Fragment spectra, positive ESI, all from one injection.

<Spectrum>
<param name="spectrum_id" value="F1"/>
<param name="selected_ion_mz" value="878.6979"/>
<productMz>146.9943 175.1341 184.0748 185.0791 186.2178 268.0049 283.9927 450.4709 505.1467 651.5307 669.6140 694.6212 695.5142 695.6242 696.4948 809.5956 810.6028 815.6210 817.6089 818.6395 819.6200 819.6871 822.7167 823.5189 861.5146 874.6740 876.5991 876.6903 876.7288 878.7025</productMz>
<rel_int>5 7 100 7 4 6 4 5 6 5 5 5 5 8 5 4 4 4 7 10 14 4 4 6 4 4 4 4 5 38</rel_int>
<annotation>"" "" "" "" "" "" "" "" "" "C36H76O7P+" "" "C43H85NO3P+" "" "" "C39H71NO7P+" "" "" "" "" "C49H89NO6P+" "C49H88O7P+" "" "" "" "" "" "" "" "" "precursor"</annotation>
</Spectrum>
Ion C52H97NO7P+, likely [M+H]+ of C52H96NO7P; structure open. Likely class: Glycerophospholipids. Confidence 0.75. tR 11.2 min.

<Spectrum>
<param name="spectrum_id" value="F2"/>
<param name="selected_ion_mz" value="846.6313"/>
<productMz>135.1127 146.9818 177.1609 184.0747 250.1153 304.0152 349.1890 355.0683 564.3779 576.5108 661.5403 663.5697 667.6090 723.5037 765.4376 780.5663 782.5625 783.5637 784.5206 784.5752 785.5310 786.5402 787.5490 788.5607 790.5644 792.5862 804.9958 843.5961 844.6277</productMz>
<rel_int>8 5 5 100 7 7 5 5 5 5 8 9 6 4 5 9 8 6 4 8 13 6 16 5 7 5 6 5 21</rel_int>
<annotation>"" "" "" "" "" "" "" "" "C32H55NO5P+" "" "" "" "" "" "" "C48H79NO5P+" "" "C48H80O6P+" "" "" "" "" "" "C46H79NO7P+" "" "C46H83NO7P+" "" "" ""</annotation>
</Spectrum>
Best ion formula, uncertain: C50H89NO7P+. This scan alone may not settle the call. Confidence 0.69. tR 11.5 min.

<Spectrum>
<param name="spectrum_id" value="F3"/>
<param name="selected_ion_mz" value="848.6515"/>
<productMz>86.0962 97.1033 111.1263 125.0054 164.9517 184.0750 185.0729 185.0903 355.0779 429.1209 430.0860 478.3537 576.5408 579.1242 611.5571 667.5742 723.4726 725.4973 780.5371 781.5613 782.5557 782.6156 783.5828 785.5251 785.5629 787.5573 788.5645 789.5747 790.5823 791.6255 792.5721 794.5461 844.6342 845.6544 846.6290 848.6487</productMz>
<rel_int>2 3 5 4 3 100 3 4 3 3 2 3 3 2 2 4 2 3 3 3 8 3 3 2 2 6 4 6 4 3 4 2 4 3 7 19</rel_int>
<annotation>"" "" "" "" "" "" "" "" "" "" "" "" "" "" "" "" "" "" "" "" "" "" "" "" "" "" "" "C47H82O7P+" "" "" "" "" "" "" "" "precursor"</annotation>
</Spectrum>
Likely the lipid PC O-42:6 (C50H90NO7P, [M+H]+). This scan alone may not settle the call. Confidence 0.89. tR 11.2 min.

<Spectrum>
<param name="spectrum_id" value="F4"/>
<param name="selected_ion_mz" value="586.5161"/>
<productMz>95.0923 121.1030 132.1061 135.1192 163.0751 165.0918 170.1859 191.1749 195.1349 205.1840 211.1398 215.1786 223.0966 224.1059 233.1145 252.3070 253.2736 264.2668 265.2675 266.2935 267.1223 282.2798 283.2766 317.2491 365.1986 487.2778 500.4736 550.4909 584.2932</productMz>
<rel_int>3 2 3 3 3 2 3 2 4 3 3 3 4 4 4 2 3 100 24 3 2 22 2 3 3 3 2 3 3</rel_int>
<annotation>"" "" "" "" "" "" "" "" "" "" "" "" "" "" "" "" "" "C18H34N+" "" "" "" "C18H36NO+" "" "" "" "" "" "" ""</annotation>
</Spectrum>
Likely the lipid Cer 38:5;O2 (C38H67NO3, [M+H]+). This scan alone may not settle the call. Confidence 0.86. tR 11.4 min.

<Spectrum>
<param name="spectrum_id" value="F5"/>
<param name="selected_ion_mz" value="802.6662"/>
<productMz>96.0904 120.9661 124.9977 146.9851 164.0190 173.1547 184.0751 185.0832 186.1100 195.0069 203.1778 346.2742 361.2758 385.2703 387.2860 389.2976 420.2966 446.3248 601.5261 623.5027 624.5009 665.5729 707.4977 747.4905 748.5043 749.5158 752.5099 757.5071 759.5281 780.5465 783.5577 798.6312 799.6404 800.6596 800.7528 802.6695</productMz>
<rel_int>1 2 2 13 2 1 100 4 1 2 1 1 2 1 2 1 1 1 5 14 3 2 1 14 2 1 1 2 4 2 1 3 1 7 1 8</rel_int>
<annotation>"" "" "" "C4H4O4P+" "" "" "" "" "" "" "" "" "" "" "" "" "" "" "" "C34H72O7P+" "" "" "" "" "" "" "" "" "" "" "" "" "" "" "" "precursor"</annotation>
</Spectrum>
Best ion formula, uncertain: C46H93NO7P+. Likely class: Glycerophospholipids. This scan alone may not settle the call. Confidence 0.67. tR 11.2 min.

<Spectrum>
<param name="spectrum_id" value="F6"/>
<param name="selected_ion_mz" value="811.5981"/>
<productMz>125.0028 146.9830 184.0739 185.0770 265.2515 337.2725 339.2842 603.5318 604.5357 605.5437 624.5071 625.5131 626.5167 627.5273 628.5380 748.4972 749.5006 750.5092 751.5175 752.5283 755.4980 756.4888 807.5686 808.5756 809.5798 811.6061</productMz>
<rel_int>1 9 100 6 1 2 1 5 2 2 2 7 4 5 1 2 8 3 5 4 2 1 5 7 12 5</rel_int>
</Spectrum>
Tentatively the lipid PC 38:4 (C46H84NO8P, [M+H]+). The selected precursor is its M+1 isotope peak. Confidence 0.65. tR 11.1 min.

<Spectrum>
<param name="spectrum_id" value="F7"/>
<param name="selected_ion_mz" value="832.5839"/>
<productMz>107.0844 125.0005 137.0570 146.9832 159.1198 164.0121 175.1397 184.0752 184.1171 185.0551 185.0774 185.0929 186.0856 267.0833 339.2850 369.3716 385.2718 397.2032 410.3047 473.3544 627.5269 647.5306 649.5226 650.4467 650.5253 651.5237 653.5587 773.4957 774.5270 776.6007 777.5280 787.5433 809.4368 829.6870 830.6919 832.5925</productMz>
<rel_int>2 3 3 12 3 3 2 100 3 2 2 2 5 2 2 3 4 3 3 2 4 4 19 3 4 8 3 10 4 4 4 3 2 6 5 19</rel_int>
<annotation>"" "" "" "C4H4O4P+" "" "" "" "" "" "" "" "" "" "" "" "" "" "" "" "" "" "" "" "" "" "" "" "" "" "" "" "" "" "" "" "precursor"</annotation>
</Spectrum>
Likely the lipid PC 40:7 (C48H82NO8P, [M+H]+). Confidence 0.82. tR 11.3 min.

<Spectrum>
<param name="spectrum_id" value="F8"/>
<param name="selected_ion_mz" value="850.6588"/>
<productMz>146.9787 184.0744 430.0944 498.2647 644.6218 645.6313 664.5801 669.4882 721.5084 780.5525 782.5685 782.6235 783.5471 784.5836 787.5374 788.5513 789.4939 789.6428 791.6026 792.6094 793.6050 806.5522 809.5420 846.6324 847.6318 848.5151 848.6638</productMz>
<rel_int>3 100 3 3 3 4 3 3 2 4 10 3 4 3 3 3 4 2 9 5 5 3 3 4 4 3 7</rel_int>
<annotation>"" "" "" "" "" "" "" "" "" "" "" "" "" "" "" "" "" "" "" "" "C47H86O7P+" "" "" "" "" "" ""</annotation>
</Spectrum>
Ion C50H93NO7P+, likely [M+H]+ of C50H92NO7P; structure open. Likely class: Glycerophospholipids. This scan alone may not settle the call. Confidence 0.91. tR 11.5 min.

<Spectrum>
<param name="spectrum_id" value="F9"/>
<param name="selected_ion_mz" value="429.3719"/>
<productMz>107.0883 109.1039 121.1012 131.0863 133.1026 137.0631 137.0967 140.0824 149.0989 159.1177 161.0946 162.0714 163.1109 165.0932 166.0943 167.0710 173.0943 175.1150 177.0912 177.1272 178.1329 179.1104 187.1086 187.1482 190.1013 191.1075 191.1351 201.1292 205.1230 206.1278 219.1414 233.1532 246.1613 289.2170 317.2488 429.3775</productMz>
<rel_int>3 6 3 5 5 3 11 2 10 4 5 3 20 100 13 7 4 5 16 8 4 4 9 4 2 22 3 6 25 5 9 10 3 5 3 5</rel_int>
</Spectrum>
Best ion formula, uncertain: C29H49O2+. This scan alone may not settle the call. Much of the strong signal is not assigned to this ion. tR 11.0 min.

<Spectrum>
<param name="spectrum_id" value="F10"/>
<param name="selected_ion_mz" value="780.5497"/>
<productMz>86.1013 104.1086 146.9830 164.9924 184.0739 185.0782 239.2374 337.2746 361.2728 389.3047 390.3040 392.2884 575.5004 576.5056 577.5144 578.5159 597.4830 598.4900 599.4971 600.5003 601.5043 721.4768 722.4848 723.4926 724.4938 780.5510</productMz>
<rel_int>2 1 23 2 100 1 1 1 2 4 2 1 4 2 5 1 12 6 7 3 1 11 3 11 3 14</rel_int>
<annotation>"" "" "C4H4O4P+" "" "" "" "" "" "" "" "" "" "" "" "" "" "" "" "" "" "" "C39H71NaO8P+" "" "C39H73NaO8P+" "" "precursor"</annotation>
</Spectrum>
Best ion formula, uncertain: C42H80NNaO8P+. Likely class: Glycerophospholipids. Confidence 0.62. tR 11.2 min.

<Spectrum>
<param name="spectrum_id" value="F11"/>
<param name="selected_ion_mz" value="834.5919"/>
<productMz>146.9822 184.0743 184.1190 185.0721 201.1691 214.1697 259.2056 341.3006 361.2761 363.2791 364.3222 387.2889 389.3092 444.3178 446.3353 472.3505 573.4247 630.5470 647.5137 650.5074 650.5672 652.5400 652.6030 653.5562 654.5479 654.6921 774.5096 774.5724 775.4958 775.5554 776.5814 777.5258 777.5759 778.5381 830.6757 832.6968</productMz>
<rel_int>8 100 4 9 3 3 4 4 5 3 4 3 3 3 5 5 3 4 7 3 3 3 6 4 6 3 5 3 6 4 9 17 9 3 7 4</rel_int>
<annotation>"" "" "" "" "" "" "" "" "" "" "C23H42NO2+" "" "" "" "C24H49NO4P+" "C26H51NO4P+" "" "C40H72NO4+" "C40H72O4P+" "" "" "" "C44H78NO2+" "" "C42H72NO4+" "" "" "" "" "" "" "" "C46H82O7P+" "" "" ""</annotation>
</Spectrum>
Likely the lipid PC 40:6 (C48H84NO8P, [M+H]+). This scan alone may not settle the call. Confidence 0.81. tR 10.8 min.

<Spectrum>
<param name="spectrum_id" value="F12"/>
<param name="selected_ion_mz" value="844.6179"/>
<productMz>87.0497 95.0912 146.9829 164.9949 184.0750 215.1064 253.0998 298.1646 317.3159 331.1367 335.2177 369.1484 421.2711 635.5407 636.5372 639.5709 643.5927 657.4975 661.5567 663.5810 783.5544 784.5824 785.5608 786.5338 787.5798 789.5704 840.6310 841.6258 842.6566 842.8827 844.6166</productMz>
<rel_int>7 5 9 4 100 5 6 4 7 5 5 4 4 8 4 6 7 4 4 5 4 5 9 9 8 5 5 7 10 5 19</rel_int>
<annotation>"" "" "C4H4O4P+" "C4H6O5P+" "" "C14H15O2+" "" "" "" "" "" "" "" "" "" "C43H75O3+" "" "C41H70O4P+" "" "" "" "" "" "" "" "" "" "" "" "" "precursor"</annotation>
</Spectrum>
Best ion formula, uncertain: C50H87NO7P+. This scan alone may not settle the call. Confidence 0.69. tR 11.0 min.

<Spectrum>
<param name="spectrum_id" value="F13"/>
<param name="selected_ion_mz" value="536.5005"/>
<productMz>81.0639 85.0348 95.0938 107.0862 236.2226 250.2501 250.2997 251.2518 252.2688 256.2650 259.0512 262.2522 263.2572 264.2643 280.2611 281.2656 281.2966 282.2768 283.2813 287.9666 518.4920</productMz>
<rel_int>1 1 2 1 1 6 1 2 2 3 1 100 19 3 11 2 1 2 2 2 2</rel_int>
<annotation>"" "" "" "" "" "" "" "" "" "" "" "C18H32N+" "" "" "C18H34NO+" "" "" "" "" "" ""</annotation>
</Spectrum>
Tentatively the lipid Cer 34:2;O2 (C34H65NO3, [M+H]+). Confidence 0.54. tR 11.4 min.

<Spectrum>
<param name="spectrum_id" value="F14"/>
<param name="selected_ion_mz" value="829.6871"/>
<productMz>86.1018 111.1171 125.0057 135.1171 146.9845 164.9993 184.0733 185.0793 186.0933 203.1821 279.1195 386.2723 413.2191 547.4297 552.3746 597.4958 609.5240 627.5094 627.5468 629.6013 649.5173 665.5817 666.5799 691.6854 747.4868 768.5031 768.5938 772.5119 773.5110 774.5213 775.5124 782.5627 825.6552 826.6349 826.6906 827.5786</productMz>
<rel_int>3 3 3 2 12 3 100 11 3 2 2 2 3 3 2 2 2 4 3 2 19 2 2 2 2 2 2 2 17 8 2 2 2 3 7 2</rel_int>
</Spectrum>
Likely the lipid PC O-40:2 (C48H94NO7P, [M+H]+). The selected precursor is its M+1 isotope peak. Confidence 0.75. tR 11.5 min.

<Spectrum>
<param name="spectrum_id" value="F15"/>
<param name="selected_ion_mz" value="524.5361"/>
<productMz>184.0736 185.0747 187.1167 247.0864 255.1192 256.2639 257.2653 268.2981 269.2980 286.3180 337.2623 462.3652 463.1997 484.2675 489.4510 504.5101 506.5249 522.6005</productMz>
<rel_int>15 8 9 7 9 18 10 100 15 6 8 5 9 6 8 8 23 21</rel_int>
<annotation>"" "" "" "" "" "C16H34NO+" "" "C18H38N+" "" "" "" "" "" "" "" "" "C34H68NO+" ""</annotation>
</Spectrum>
Ion formula C34H70NO2+; adduct and structure open. This scan alone may not settle the call. Confidence 0.95. tR 11.4 min.

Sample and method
Sample origin: Homo sapiens
MS platform: maXis
Method: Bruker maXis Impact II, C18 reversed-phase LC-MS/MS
Extract: ethyl acetate and methanol
Material: sputum
Clinical group: cystic fibrosis
Study: Longitudinal CF Sputum Samples
